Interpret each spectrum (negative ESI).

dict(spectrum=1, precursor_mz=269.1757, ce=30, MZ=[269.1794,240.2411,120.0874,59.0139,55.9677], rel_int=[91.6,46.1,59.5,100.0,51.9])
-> Tentative composition C15H25O4-. The spectrum may be mixed. Retention 0.7 min.

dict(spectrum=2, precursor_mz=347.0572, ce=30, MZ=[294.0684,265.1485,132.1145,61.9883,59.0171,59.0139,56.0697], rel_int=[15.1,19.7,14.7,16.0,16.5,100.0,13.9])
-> No formula scored well. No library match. The spectrum may be mixed. Retention 0.7 min.

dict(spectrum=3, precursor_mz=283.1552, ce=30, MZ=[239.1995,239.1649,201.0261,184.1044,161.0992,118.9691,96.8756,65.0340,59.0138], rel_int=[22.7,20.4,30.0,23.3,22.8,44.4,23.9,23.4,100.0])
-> The ion is C15H23O5-. This scan alone may not settle the call. The spectrum may be mixed. Retention 0.7 min.

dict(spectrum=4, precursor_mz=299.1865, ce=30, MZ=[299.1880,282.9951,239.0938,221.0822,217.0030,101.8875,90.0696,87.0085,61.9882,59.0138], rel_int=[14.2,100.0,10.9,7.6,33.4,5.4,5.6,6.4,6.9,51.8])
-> Tentative composition C16H27O5-. This scan alone may not settle the call. The spectrum may be mixed. Retention 0.7 min.

dict(spectrum=5, precursor_mz=459.2025, ce=30, MZ=[139.0765,113.0614,87.0092,59.0139], rel_int=[26.5,34.2,39.3,100.0], label=["C8H11O2-","C6H9O2-","C3H3O3-","C2H3O2-"])
-> Tentative composition C25H31O8-. This scan alone may not settle the call. The spectrum may be mixed. Retention 0.7 min.

dict(spectrum=6, precursor_mz=327.1450, ce=30, MZ=[127.1177,81.8779,64.9935,59.0137], rel_int=[24.4,17.8,20.4,100.0], label=["","","","C2H3O2-"])
-> Tentative composition C16H23O7-. This scan alone may not settle the call. The spectrum may be mixed. Retention 0.7 min.

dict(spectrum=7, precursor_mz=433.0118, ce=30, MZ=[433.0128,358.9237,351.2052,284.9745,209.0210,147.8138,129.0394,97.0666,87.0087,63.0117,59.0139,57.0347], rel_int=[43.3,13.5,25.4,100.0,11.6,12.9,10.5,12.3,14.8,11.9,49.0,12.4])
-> No formula scored well. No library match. The spectrum may be mixed. Retention 0.7 min.

dict(spectrum=8, precursor_mz=275.1135, ce=30, MZ=[147.9387,59.0138], rel_int=[13.7,100.0], label=["","C2H3O2-"])
-> The ion is C12H19O7-. This scan alone may not settle the call. The spectrum may be mixed. Retention 0.7 min.

dict(spectrum=9, precursor_mz=265.1479, z="1-", ce=30, MZ=[265.1473,200.0620,183.1036,108.9334,96.9592], rel_int=[100.0,5.2,15.8,5.4,7.0], label=["precursor","","C10H15O3-","","HO4S-"])
-> Tentatively Dodecyl sulfate, CCCCCCCCCCCCOS(=O)(=O)O or a related isomer (C12H26O4S, [M-H]-). This scan alone may not settle the call. Retention 0.8 min.
Possible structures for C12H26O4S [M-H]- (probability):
Dodecyl sulfate, CCCCCCCCCCCCOS(=O)(=O)O 0.52
other 0.48

dict(spectrum=10, precursor_mz=273.1343, z="1-", ce=30, MZ=[273.1368,211.2389,191.0744,59.9604,59.0138,57.9017], rel_int=[26.2,13.7,19.5,14.2,100.0,16.0], label=["precursor","","","","C2H3O2-",""])
-> The ion is C13H21O6-. This scan alone may not settle the call. The spectrum may be mixed. Retention 0.8 min.

dict(spectrum=11, precursor_mz=253.2171, ce=30, MZ=[253.2174,209.1543,171.1030,165.7924,139.0235], rel_int=[95.6,100.0,35.4,9.2,10.9], label=["precursor","C13H21O2-","","",""])
-> Likely formula C16H30O2 ([M-H]-, ion C16H29O2-). The spectrum may be mixed. Retention 0.8 min.

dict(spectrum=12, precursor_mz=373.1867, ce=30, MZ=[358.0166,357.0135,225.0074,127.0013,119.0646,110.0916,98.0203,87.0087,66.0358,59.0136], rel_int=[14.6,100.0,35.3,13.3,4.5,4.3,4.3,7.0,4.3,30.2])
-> Tentative composition C18H29O8-. This scan alone may not settle the call. Much of the strong signal is not assigned to this ion. The spectrum may be mixed. Retention 0.8 min.

dict(spectrum=13, precursor_mz=359.1707, ce=30, MZ=[342.9634,299.0280,204.1674,86.9457,78.8769,59.0138], rel_int=[17.2,11.2,11.0,10.3,11.3,100.0], label=["","","","","","C2H3O2-"])
-> Tentative composition C17H27O8-. This scan alone may not settle the call. The spectrum may be mixed. Retention 0.8 min.

dict(spectrum=14, precursor_mz=329.1606, ce=30, MZ=[329.1617,221.0817,87.0090,78.0581,70.9030,59.0137], rel_int=[27.8,22.8,12.9,12.9,12.8,100.0], label=["precursor","","C3H3O3-","","","C2H3O2-"])
-> Tentative composition C16H25O7-. This scan alone may not settle the call. The spectrum may be mixed. Retention 0.8 min.

dict(spectrum=15, precursor_mz=315.1449, ce=30, MZ=[278.8670,207.0687,108.8676,77.9930,59.0138], rel_int=[10.6,13.6,11.2,9.6,100.0], label=["","","","","C2H3O2-"])
-> The ion is C15H23O7-. This scan alone may not settle the call. The spectrum may be mixed. Retention 0.8 min.

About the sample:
Species: Caenorhabditis elegans
MS platform: Thermo Orbitrap ID-X Tribrid
Method: negative mode lipidomics, C18
Material: whole worms (day 1 adults)
Genotype: osm-8(dr170) mutant
Time: day 1 adult
Medium: NGM plates with OP50, 51 mM NaCl
This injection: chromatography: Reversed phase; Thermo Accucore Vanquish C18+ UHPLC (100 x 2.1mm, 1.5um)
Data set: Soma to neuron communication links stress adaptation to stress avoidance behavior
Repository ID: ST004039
